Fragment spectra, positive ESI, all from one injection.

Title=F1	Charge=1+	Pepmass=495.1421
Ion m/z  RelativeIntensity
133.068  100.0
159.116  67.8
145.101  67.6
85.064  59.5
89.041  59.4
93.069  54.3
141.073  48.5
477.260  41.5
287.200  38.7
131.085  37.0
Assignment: By mass alone: 159.116 C12H15+, 145.101 C11H13+, 131.085 C10H11+, 93.069 C7H9+, 85.064 C5H9O+. Ranked ion formulas (unconfirmed): C22H27N2O9S+, score 0.34. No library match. Retention time: 7.8 min.

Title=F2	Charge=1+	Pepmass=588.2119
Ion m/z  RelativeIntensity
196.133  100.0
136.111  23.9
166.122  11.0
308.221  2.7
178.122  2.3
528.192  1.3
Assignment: Ranked ion formulas (unconfirmed): C22H38NO17+, score 0.82. Under C22H38NO17+: fragments: 196.133 C11H18NO2+, 166.122 C10H16NO+, 136.111 C9H14N+. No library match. Retention time: 6.7 min.

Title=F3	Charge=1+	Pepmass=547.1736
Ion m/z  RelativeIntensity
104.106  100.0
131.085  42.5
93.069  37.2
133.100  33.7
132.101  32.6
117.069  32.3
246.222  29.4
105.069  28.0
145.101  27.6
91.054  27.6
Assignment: By mass alone: 145.101 C11H13+, 133.100 C10H13+, 132.101 C6H14NO2+, 131.085 C10H11+, 117.069 C9H9+, 105.069 C8H9+, 104.106 C5H14NO+, 93.069 C7H9+, 91.054 C7H7+. Commonly read as 104.106 (choline), 91.054 (benzyl or tropylium), though other structures fit. Ranked ion formulas (unconfirmed): C26H31N2O9S+, score 0.43. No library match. Retention time: 8.7 min.

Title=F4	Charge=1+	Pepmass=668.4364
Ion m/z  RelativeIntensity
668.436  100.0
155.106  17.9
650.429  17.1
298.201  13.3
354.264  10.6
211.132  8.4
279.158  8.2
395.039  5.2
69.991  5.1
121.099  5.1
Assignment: Tentative composition C36H62NO10+. This scan alone may not settle the call. Retention time: 7.5 min.

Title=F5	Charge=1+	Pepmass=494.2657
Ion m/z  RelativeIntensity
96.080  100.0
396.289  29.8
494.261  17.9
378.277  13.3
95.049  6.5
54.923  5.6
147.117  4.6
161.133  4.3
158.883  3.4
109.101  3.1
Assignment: Neutral losses: H3PO4 to 396.289. By mass alone: 96.080 C6H10N+, 95.049 C6H7O+. No confident formula. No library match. Retention time: 7.0 min.

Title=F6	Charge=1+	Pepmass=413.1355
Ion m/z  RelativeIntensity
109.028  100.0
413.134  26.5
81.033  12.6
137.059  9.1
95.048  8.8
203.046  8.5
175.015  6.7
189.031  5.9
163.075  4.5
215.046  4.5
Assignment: Ranked ion formulas (unconfirmed): C19H26O8P+, score 0.69; C20H26ClO7+, score 0.15; C24H22NaO5+, score 0.13. If right, neutral C19H25O8P, [M+H]+. Under C19H26O8P+: peaks explained: 215.046 C9H12O4P+, 203.046 C8H12O4P+, 189.031 C7H10O4P+, 175.015 C6H8O4P+, 163.075 C10H11O2+, 137.059 C8H9O2+, 109.028 C6H5O2+, 95.048 C6H7O+, 81.033 C5H5O+. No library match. Retention time: 6.9 min.

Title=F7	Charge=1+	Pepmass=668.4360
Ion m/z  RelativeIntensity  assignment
668.434  100.0  C36H62NO10+ (precursor)
536.392  82.0  C31H54NO6+
518.381  31.4  C31H52NO5+
500.375  9.8
650.431  4.7
312.216  4.3  C17H30NO4+
238.178  3.8
444.348  3.7
156.101  3.4  C8H14NO2+
313.388  3.3
Assignment: Tentative composition C36H62NO10+. This scan alone may not settle the call. Retention time: 8.0 min.

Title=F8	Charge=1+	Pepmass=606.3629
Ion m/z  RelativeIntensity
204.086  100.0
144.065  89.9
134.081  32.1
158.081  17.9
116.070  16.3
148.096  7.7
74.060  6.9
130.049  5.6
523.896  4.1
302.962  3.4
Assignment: Ranked ion formulas (unconfirmed): C33H52NO9+, score 0.72. Under C33H52NO9+: fragments: 204.086 C8H14NO5+, 158.081 C7H12NO3+. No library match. Retention time: 9.1 min.

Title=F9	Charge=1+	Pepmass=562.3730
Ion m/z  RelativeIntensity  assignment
562.372  100.0  C32H52NO7+ (precursor)
104.106  90.9  C5H14NO+
132.101  29.6  C6H14NO2+
178.107  7.8  C7H16NO4+
154.816  5.4
482.847  3.8
141.111  3.7
169.790  3.7
92.995  3.6
58.057  3.6
Assignment: [M+H]+ of C32H51NO7; a weak lead is LDGCC 22:6, CCC=CCC=CCC=CCC=CCC=CCC=CCCC(=O)OCC(O)COC(OCC[N+](C)(C)C)C(=O)[O-] or something close to it. This scan alone may not settle the call. Retention time: 9.0 min.
Structure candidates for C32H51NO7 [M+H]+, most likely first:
0.62 LDGCC 22:6, CCC=CCC=CCC=CCC=CCC=CCC=CCCC(=O)OCC(O)COC(OCC[N+](C)(C)C)C(=O)[O-]
0.38 not listed

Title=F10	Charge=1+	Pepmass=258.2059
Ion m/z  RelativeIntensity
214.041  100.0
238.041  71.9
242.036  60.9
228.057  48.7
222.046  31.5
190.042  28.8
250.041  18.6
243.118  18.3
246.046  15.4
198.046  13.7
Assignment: The ion is C14H28NO3+. This scan alone may not settle the call. Retention time: 8.1 min.

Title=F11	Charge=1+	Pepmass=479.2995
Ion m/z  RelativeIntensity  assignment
479.300  100.0  C27H43O7+ (precursor)
109.101  53.3  C8H13+
193.158  48.3  C13H21O+
151.111  28.2  C10H15O+
145.101  25.1  C11H13+
205.122  22.2  C13H17O2+
83.049  20.1  C5H7O+
159.117  19.0  C12H15+
237.184  18.0  C15H25O2+
229.121  17.7  C15H17O2+
Assignment: Tentative composition C27H43O7+. Retention time: 9.5 min.

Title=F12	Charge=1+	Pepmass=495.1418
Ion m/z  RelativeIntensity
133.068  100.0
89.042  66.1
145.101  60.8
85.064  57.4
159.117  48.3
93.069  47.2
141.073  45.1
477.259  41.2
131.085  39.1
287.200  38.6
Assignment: By mass alone: 159.117 C12H15+, 145.101 C11H13+, 131.085 C10H11+, 93.069 C7H9+, 85.064 C5H9O+. No confident formula. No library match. Retention time: 7.8 min.

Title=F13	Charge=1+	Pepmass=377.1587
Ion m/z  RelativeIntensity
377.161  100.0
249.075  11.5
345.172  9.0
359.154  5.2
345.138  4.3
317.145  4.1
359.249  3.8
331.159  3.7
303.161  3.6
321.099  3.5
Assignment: No confident formula. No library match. Retention time: 6.6 min.

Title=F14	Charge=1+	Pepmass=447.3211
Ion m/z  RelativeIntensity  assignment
447.322  100.0  C26H43N2O4+ (precursor)
429.310  29.6  C26H41N2O3+
184.133  15.2  C10H18NO2+
170.117  6.7  C9H16NO2+
210.149  4.6
203.143  3.9
432.001  3.1
208.133  3.1  C12H18NO2+
260.203  2.0
369.172  1.6
Assignment: Tentative composition C26H43N2O4+. This scan alone may not settle the call. Retention time: 6.6 min.
Structure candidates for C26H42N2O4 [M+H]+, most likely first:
0.10 CC1(C)C2CCC1(C(=O)NC1CCCCC1NC(=O)C13CCC(CC1O)C3(C)C)C(O)C2
0.90 not listed

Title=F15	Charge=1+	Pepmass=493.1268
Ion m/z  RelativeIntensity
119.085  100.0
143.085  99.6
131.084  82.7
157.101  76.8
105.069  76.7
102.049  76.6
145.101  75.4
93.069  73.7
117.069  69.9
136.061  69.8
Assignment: By mass alone: 157.101 C12H13+, 145.101 C11H13+, 143.085 C11H11+, 136.061 C5H6N5+, 119.085 C9H11+, 117.069 C9H9+, 105.069 C8H9+, 93.069 C7H9+. Commonly read as 136.061 (protonated adenine), though other structures fit. No confident formula. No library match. Retention time: 7.5 min.

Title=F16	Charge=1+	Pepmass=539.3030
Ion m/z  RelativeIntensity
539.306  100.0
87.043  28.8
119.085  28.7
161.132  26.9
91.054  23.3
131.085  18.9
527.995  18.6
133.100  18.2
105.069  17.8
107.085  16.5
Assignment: By mass alone: 161.132 C12H17+, 133.100 C10H13+, 131.085 C10H11+, 119.085 C9H11+, 107.085 C8H11+, 105.069 C8H9+, 91.054 C7H7+, 87.043 C4H7O2+. Commonly read as 91.054 (benzyl or tropylium), though other structures fit. No confident formula. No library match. Retention time: 8.7 min.

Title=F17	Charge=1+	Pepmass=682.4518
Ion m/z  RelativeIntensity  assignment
682.453  100.0  C37H64NO10+ (precursor)
650.423  34.6  C36H60NO9+
155.106  30.9  C9H15O2+
664.440  21.8  C37H62NO9+
102.055  13.1  C4H8NO2+
312.216  12.9  C17H30NO4+
632.408  10.8
368.281  9.8
279.158  8.7  C16H23O4+
215.129  7.8  C14H17NO+•
Assignment: Tentative composition C37H64NO10+. This scan alone may not settle the call. Retention time: 7.8 min.

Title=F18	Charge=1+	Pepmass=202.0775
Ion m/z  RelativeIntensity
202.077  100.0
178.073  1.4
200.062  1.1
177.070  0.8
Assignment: Reads as calcium adduct ion (CaC10H14N2+). Retention time: 6.4 min.

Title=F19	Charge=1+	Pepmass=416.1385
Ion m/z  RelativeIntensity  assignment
109.064  100.0  C7H9O+
126.091  34.6  C7H12NO+
195.056  26.7  C11H12ClO+
81.069  24.2  C6H9+
223.051  20.4  C12H12ClO2+
305.129  20.2  C18H22ClO2+
251.142  18.5  C18H19O+
287.119  17.8  C18H20ClO+
219.056  16.6  C13H12ClO+
304.147  16.2
Assignment: Tentative composition C20H28Cl2NO4+. Retention time: 7.9 min.

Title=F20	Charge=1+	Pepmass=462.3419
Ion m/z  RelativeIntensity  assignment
462.341  100.0  C24H48NO7+ (precursor)
104.106  56.0  C5H14NO+
132.101  18.8  C6H14NO2+
178.107  6.7  C7H16NO4+
105.110  4.7
133.105  2.0
86.096  1.7
252.144  1.1
179.110  0.9
Assignment: [M+H]+ of C24H47NO7; a weak lead is LDGCC 14:0, CCCCCCCCCCCCCC(=O)OCC(O)COC(OCC[N+](C)(C)C)C(=O)[O-] or something close to it. Retention time: 8.6 min.
Structure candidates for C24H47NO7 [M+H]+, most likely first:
0.63 LDGCC 14:0, CCCCCCCCCCCCCC(=O)OCC(O)COC(OCC[N+](C)(C)C)C(=O)[O-]
0.37 not listed

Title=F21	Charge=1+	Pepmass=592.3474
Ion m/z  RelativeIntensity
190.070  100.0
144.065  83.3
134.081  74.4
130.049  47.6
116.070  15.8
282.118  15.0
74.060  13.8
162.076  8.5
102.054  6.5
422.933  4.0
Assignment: Ranked ion formulas (unconfirmed): C32H50NO9+, score 0.77. Under C32H50NO9+: fragments: 282.118 C10H20NO8+, 190.070 C7H12NO5+, 162.076 C6H12NO4+. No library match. Retention time: 9.1 min.

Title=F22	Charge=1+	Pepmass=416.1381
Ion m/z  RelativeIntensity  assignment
109.064  100.0  C7H9O+
126.091  39.9  C7H12NO+
195.056  33.0  C11H12ClO+
305.129  21.6  C18H22ClO2+
81.069  21.5  C6H9+
223.052  20.7  C12H12ClO2+
161.096  15.1  C11H13O+
166.086  13.5  C9H12NO2+
269.153  11.7  C18H21O2+
197.072  10.0  C11H14ClO+
Assignment: Tentative composition C20H28Cl2NO4+. Retention time: 7.9 min.

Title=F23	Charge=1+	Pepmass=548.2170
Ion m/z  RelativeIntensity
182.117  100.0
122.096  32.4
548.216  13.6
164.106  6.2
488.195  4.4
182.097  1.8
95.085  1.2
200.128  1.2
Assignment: Ranked ion formulas (unconfirmed): C20H38NO16+, score 0.79; C33H30N3O5+, score 0.21. Under C20H38NO16+: main product ions: 488.195 C18H34NO14+, 182.117 C10H16NO2+, 164.106 C10H14NO+, 122.096 C8H12N+. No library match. Retention time: 6.8 min.

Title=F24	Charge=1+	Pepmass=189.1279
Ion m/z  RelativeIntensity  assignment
189.127  100.0  C13H17O+ (precursor)
161.096  1.3  C11H13O+
174.104  1.3  C12H14O+•
147.080  0.7  C10H11O+
Assignment: Ion C13H17O+, likely [M+H]+ of C13H16O; structure open. Retention time: 7.1 min.

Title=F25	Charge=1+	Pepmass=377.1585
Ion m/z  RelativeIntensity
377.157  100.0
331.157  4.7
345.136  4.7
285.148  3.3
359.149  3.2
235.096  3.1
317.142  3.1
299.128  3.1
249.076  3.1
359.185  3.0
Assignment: Ion C20H25O7+, likely [M+H]+ of C20H24O7; structure open. Retention time: 6.5 min.

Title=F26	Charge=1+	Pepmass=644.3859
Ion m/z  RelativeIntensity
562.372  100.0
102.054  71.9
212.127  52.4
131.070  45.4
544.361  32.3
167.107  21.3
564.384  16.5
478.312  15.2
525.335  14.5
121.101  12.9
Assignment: Ranked ion formulas (unconfirmed): C33H55N3NaO8+, score 0.73. If right, neutral C33H55N3O8, [M+Na]+. Under C33H55N3NaO8+: fragments: 562.372 C32H52NO7+, 544.361 C32H50NO6+, 478.312 C25H45NNaO6+, 212.127 C11H18NO3+, 167.107 C10H15O2+, 131.070 C6H11O3+, 121.101 C9H13+, 102.054 C4H8NO2+. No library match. Retention time: 8.7 min.

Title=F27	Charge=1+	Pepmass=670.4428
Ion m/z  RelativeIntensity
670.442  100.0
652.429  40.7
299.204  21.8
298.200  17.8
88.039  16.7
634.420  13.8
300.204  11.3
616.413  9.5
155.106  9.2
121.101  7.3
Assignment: Tentative composition C36H62NO10+. What was isolated is the M+2 isotope of that ion. Retention time: 7.3 min.

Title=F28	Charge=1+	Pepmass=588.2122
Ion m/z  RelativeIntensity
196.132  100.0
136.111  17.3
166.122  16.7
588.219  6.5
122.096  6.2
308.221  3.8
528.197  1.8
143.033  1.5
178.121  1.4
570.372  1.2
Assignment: Ranked ion formulas (unconfirmed): C22H38NO17+, score 0.89. Under C22H38NO17+: fragments: 196.132 C11H18NO2+, 166.122 C10H16NO+, 136.111 C9H14N+, 122.096 C8H12N+. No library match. Retention time: 6.8 min.

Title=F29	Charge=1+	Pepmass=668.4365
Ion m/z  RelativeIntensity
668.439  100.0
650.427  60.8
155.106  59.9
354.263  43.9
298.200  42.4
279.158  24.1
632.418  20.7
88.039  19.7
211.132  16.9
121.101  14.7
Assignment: By mass alone: 155.106 C9H15O2+, 88.039 C3H6NO2+. No confident formula. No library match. Retention time: 7.7 min.

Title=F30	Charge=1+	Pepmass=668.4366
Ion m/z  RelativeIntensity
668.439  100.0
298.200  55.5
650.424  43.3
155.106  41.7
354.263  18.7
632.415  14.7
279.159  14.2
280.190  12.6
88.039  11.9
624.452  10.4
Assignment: Neutral losses: H2O to 650.424, 2 H2O to 632.415. By mass alone: 155.106 C9H15O2+, 88.039 C3H6NO2+. No confident formula. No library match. Retention time: 7.8 min.

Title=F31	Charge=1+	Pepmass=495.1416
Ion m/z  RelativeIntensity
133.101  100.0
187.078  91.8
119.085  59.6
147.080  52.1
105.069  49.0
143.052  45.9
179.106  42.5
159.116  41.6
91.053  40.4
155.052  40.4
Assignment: By mass alone: 159.116 C12H15+, 133.101 C10H13+, 119.085 C9H11+, 105.069 C8H9+, 91.053 C7H7+. Commonly read as 91.053 (benzyl or tropylium), though other structures fit. No confident formula. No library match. Retention time: 8.1 min.

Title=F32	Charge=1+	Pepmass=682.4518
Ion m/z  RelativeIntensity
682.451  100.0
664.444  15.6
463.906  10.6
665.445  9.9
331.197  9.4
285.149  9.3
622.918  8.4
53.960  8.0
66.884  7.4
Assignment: Tentative composition C37H64NO10+. This scan alone may not settle the call. Retention time: 7.9 min.

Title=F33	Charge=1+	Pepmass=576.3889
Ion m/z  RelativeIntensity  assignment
576.388  100.0  C33H54NO7+ (precursor)
64.043  4.8
413.268  1.4  C26H37O4+
93.069  1.0  C7H9+
91.054  0.9  C7H7+
119.085  0.8  C9H11+
131.085  0.7  C10H11+
104.106  0.7  C5H14NO+
73.028  0.6  C3H5O2+
105.069  0.6  C8H9+
Assignment: Tentative composition C33H54NO7+. This scan alone may not settle the call. Retention time: 9.2 min.

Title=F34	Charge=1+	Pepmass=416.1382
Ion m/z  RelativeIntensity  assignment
109.064  100.0  C7H9O+
126.091  47.0  C7H12NO+
416.135  29.2  C20H28Cl2NO4+ (precursor)
305.129  25.0  C18H22ClO2+
195.057  23.8  C11H12ClO+
81.069  23.5  C6H9+
269.153  17.3  C18H21O2+
161.096  16.9  C11H13O+
223.052  16.4  C12H12ClO2+
341.107  14.4  C18H23Cl2O2+
Assignment: Tentative composition C20H28Cl2NO4+. Retention time: 8.2 min.

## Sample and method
Source given for the study: environmental samples
Instrument: LTQ Orbitrap Elite
Method: positive mode DDA LC-MS/MS, LTQ Orbitrap Elite
Setting: coastal pier, diel sampling
Extract: PPL solid-phase extraction
Material: seawater dissolved organic matter
Study: Scripps Diel Pier Study 2022 DOM Positive Mode
Accession: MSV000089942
